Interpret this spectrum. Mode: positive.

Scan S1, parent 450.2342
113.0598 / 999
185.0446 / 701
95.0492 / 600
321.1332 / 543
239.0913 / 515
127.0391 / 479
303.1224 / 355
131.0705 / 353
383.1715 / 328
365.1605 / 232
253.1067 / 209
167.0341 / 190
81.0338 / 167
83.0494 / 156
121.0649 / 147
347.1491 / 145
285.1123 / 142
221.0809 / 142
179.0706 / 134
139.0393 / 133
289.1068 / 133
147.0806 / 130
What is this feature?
Small ions: 139.0393 C7H7O3+, 131.0705 C6H11O3+, 127.0391 C6H7O3+, 121.0649 C8H9O+, 113.0598 C6H9O2+, 95.0492 C6H7O+, 83.0494 C5H7O+, 81.0338 C5H5O+. No formula scored well. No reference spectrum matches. It comes off at 242 s.

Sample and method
Source given for the study: environmental samples
MS platform: Q Exactive
Material: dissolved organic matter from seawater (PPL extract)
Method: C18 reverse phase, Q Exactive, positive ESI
Extract: solid phase extraction (PPL), methanol
Title: Lab ETNP 2017 and 2018
